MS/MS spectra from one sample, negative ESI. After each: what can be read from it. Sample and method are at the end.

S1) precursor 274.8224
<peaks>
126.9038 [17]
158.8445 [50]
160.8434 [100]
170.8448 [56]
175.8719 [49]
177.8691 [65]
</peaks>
Likely inorganic or metal-containing ion. Retention 0.5 min.

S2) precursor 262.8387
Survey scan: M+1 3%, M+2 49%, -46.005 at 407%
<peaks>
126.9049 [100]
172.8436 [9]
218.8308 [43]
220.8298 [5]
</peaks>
Likely inorganic or metal-containing ion. Retention 0.5 min.

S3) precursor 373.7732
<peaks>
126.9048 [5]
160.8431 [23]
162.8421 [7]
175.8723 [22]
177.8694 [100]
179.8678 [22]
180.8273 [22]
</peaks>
Likely inorganic or metal-containing ion. Retention 0.5 min.

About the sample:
Organism: Asparagopsis taxiformis
MS platform: Bruker timsTOF
Study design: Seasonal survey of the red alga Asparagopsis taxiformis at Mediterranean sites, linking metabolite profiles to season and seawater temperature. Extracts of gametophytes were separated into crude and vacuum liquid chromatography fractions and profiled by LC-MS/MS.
Material: gametophyte thalli
Time: Spring
Sampling year: 2023
This injection: temp: 21; chromatography: Reversed phase; Phenomenex Kinetex C18 (50 x 2.1mm,1.7um)
Data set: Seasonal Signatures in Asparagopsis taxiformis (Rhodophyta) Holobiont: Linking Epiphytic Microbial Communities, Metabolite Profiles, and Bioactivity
